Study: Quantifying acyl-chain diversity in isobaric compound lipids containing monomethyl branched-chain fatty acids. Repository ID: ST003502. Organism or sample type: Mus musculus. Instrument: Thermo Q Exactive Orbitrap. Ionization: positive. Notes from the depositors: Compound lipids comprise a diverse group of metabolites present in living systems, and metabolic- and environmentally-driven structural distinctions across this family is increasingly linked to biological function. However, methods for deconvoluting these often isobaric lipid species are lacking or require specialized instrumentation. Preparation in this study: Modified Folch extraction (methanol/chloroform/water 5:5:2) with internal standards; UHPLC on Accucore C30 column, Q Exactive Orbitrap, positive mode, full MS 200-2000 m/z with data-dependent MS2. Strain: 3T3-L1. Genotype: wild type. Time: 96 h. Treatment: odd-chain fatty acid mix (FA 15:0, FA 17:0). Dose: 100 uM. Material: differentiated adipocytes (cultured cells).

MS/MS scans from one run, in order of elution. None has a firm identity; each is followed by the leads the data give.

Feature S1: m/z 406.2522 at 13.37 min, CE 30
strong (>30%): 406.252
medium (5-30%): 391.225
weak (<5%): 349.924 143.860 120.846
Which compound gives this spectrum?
Best ion formula, uncertain: C30H32N+. This scan alone may not settle the call.

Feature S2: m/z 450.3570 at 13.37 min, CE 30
strong (>30%): 60.081 [C3H10N+]
medium (5-30%): 149.023 [C8H5O3+] 112.016 88.112 [C5H14N+]
weak (<5%): 443.430 421.962 120.914 102.127 [C6H16N+] 92.010 50.079
What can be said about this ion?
Best ion formula, uncertain: C27H48NO4+.

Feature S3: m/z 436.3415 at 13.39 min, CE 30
strong (>30%): 149.023 [C8H5O3+]
medium (5-30%): 167.034 [C8H7O4+] 71.086 [C5H11+] 57.070 [C4H9+]
weak (<5%): 397.900 351.717 151.942 92.011 92.007 88.112 74.096
Best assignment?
C26H46NO4+; most likely C26H42O4 as [M+NH4]+. No structure assigned. Likely class: Benzene and substituted derivatives.
Structure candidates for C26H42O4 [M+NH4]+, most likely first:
  Dinonyl phthalate, CCCCCCCCCOC(=O)c1ccccc1C(=O)OCCCCCCCCC, p=0.11
  Octyl decyl phthalate, CCCCCCCCCCOC(=O)c1ccccc1C(=O)OCCCCCCCC, p=0.05
  1-O-heptyl 2-O-undecyl benzene-1,2-dicarboxylate, CCCCCCCCCCCOC(=O)c1ccccc1C(=O)OCCCCCCC, p=0.04
  bis(2-ethylheptyl) benzene-1,2-dicarboxylate, CCCCCC(CC)COC(=O)c1ccccc1C(=O)OCC(CC)CCCCC, p=0.03
  other, p=0.77
